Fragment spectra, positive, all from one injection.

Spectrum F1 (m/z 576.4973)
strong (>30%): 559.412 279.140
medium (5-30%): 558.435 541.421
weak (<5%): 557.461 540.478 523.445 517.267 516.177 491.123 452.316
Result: Best ion formula, uncertain: C36H66NO4+. This scan alone may not settle the call. Some main peaks are unassigned, so the spectrum may be mixed. Observed at 669 s.

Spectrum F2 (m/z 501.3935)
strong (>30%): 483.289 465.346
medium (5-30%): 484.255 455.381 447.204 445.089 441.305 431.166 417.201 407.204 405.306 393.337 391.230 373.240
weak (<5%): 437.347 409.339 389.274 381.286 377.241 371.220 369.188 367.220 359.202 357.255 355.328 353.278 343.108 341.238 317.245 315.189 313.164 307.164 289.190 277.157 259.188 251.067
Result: The ion is C32H53O4+. This scan alone may not settle the call. Some main peaks are unassigned, so the spectrum may be mixed. Observed at 333 s.

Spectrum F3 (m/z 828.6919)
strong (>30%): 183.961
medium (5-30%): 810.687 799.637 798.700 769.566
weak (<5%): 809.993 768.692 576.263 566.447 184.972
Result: Best ion formula, uncertain: C48H94NO9+. Some main peaks are unassigned, so the spectrum may be mixed. Observed at 1450 s.

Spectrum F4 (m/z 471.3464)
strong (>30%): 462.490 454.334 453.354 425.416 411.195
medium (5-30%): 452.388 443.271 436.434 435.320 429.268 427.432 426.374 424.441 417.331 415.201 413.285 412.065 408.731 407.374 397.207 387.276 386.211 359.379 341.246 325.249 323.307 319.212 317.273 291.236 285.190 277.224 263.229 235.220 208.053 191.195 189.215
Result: Best ion formula, uncertain: C30H47O4+. This scan alone may not settle the call. Some main peaks are unassigned, so the spectrum may be mixed. Observed at 341 s.

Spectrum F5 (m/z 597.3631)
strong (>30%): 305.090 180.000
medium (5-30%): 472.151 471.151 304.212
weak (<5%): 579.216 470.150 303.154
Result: The ion is C33H49N4O6+. This scan alone may not settle the call. Some main peaks are unassigned, so the spectrum may be mixed. Observed at 144 s.

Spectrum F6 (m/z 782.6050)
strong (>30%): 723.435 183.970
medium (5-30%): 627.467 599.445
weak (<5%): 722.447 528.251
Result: Best ion formula, uncertain: C45H85NO7P+. Some main peaks are unassigned, so the spectrum may be mixed. Observed at 1262 s.

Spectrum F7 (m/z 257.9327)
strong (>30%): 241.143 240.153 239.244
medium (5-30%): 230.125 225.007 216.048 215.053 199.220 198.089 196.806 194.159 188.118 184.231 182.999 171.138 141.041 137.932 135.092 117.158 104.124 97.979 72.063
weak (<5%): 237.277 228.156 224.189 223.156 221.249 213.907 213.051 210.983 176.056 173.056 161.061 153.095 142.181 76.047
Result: Formula: undetermined. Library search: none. Observed at 683 s.

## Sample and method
Species: Homo sapiens
Mass spectrometer: LTQ Velos ETD
Material: blood plasma
Method: LC-MS/MS lipidomics positive mode
Clinical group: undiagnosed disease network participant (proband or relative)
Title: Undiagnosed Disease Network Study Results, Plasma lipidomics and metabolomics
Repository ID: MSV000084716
